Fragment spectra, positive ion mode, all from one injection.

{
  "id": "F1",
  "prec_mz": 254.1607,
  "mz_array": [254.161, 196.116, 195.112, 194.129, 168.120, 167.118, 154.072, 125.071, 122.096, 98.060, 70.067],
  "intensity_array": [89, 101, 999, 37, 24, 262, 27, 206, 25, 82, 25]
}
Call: Tentatively Verpacamide A, NC(N)=NCCCC1NC(=O)C2CCCN2C1=O or a related isomer (C11H19N5O2, [M+H]+). Class: Carboxylic acids and derivatives. (p = 0.68). Eluted at 0.5 min.
Peak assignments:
98.060 C5H8NO+
125.071 C6H9N2O+
167.118 C9H15N2O+ (loss of C2H5N3O)
195.112 C10H15N2O2+ (loss of CH5N3)
254.161 C11H20N5O2+ precursor
Chance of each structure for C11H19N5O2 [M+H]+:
Verpacamide A, NC(N)=NCCCC1NC(=O)C2CCCN2C1=O (68%)
not listed (32%)

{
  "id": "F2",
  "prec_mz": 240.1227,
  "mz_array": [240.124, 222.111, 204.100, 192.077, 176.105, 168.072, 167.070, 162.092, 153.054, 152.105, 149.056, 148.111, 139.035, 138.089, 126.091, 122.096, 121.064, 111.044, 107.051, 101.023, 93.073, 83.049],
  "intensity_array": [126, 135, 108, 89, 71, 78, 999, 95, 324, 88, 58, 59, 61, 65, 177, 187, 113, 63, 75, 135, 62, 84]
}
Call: Ion C12H18NO4+, likely [M+H]+ of C12H17NO4; structure open. (p = 0.89). Eluted at 0.5 min.
Peak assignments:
83.049 C5H7O+
101.023 C4H5O3+
111.044 C6H7O2+
121.064 C8H9O+
122.096 C8H12N+
126.091 C7H12NO+
148.111 C10H14N+ (loss of C2H4O4)
153.054 C8H9O3+ (loss of C4H9NO)
162.092 C10H12NO+ (loss of C2H6O3)
167.070 C9H11O3+ (loss of C3H7NO)
240.124 C12H18NO4+ precursor

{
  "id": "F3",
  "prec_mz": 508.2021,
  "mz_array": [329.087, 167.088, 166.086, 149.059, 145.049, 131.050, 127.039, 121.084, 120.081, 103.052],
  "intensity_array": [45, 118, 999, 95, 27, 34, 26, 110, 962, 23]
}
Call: Tentative composition C21H34NO13+. Another ion of the same compound would help confirm this. (p = 0.52). Eluted at 0.5 min.
Peak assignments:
120.081 C8H10N+
149.059 C9H9O2+
166.086 C9H12NO2+
329.087 C14H17O9+

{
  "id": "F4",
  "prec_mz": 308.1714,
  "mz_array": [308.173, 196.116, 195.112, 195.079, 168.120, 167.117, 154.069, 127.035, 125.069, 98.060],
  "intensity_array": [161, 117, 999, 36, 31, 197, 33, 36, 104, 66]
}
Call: Ion C14H22N5O3+, likely [M+H]+ of C14H21N5O3; structure open. (p = 0.81). Eluted at 0.7 min.
Peak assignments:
98.060 C5H8NO+
167.117 C9H15N2O+
195.112 C10H15N2O2+
308.173 C14H22N5O3+ precursor

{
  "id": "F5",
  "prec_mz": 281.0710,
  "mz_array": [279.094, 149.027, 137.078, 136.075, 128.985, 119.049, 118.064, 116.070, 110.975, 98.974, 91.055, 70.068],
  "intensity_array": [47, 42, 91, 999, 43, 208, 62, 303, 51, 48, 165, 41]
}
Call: Small ions: 118.064 C8H8N+. Eluted at 0.7 min.

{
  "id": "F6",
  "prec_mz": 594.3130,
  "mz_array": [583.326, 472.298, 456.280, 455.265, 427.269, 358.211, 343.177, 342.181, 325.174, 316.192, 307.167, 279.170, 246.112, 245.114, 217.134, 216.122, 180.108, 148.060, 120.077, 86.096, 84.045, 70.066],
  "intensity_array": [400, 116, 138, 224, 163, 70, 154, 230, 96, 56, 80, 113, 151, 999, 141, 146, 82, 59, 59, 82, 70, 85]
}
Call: Small ions: 86.096 C5H12N+, 84.045 C4H6NO+. Eluted at 4.3 min.

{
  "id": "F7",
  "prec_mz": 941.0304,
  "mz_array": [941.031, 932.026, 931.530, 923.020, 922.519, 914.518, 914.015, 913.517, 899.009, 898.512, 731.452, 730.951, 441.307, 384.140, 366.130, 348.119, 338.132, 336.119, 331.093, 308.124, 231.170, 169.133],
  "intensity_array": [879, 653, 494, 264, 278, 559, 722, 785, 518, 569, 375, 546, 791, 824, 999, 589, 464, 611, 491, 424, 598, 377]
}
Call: Precursor loses H2O to 923.020, HCN to 914.015. Eluted at 4.8 min.

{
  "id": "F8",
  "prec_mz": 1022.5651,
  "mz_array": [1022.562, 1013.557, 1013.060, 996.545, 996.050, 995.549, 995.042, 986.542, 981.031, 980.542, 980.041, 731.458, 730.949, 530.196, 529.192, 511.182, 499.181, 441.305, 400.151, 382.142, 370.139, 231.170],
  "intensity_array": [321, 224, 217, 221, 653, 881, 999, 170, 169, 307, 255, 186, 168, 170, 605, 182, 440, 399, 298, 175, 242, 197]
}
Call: Precursor loses HCN to 995.549, 2 H2O to 986.542. Eluted at 4.9 min.

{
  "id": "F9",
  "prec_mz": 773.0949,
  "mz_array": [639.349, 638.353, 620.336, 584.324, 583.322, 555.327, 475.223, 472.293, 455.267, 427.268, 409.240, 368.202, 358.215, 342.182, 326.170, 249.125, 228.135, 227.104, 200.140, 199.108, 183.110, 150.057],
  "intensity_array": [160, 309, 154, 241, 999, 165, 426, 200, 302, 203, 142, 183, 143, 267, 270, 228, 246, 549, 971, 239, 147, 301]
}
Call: Not annotated. Eluted at 5.2 min.

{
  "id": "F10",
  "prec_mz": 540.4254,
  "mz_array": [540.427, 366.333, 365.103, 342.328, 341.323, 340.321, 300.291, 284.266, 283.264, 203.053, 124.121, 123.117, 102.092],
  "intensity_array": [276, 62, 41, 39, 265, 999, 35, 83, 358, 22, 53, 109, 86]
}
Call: Ion C31H58NO6+, likely [M+H]+ of C31H57NO6; structure open. Class: Fatty Acyls. (p = 0.81). Eluted at 7.9 min.
Peak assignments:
102.092 C5H12NO+
123.117 C9H15+
283.264 C18H35O2+
340.321 C21H42NO2+
540.427 C31H58NO6+ precursor
Chance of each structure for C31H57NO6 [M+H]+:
CCCCCCCCCCCCCCCC(=O)OCCN1C(C)(C)CC(OC(=O)CCC(=O)O)CC1(C)C (in silico) (23%)
not listed (77%)

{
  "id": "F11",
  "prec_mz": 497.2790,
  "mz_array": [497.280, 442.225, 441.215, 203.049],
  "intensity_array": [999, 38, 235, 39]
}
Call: Ion C28H43NaO4P+, likely [M+Na]+ of C28H43O4P; structure open. Class: Organic phosphoric acids and derivatives. Another ion of the same compound would help confirm this. (p = 0.84). Eluted at 8.3 min.
Peak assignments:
441.215 C24H35NaO4P+ (loss of C4H8)
442.225 C24H36NaO4P+•
497.280 C28H43NaO4P+ precursor

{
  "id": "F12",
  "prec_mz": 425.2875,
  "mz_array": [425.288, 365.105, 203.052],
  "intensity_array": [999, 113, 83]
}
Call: Tentative composition C22H42NaO6+. Another ion of the same compound would help confirm this. Eluted at 8.6 min.

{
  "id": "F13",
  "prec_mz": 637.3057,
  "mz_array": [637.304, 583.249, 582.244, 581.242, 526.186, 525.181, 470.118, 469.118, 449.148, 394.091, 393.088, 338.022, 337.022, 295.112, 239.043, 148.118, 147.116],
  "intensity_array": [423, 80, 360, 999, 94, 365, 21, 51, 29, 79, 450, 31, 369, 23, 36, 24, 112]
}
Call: Tentative composition C33H51O8P2+. (p = 0.58). Eluted at 8.8 min.
Peak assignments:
147.116 C11H15+
337.022 C11H15O8P2+
393.088 C15H23O8P2+
469.118 C21H27O8P2+
525.181 C25H35O8P2+
581.242 C29H43O8P2+ (loss of C4H8)
637.304 C33H51O8P2+ precursor
Chance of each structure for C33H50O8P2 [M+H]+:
CC(C)(C)c1ccc(OP2(=O)OCC3(CO2)COP(=O)(Oc2ccc(C(C)(C)C)cc2C(C)(C)C)OC3)c(C(C)(C)C)c1 (47%)
not listed (53%)

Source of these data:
Source given for the study: food fermentation metagenome
Acquired on: maXis
Study design: Untargeted metabolomics survey of fermented liquids, beverages and infant formulas from the Global FoodOmics project, extracted with ethanol. The runs cover many different food types with no treatment design; blanks and standard mixes are included.
Preparation in this study: Standard ethanol extraction; C18 reversed-phase UHPLC, Bruker maXis Impact QTOF, positive polarity LC-MS/MS.
Sample metadata: material: Maeil dairy drink; extract: ethanol; food category: Milk_beverage_with_nonfat_dry_milk_and_low_calorie_sweetener_water_added_flavors_other_than_chocolate; method: C18 RP-UHPLC, positive polarity, maXis Impact
Project: GFOP - Food - Plate18 fermentedLQ
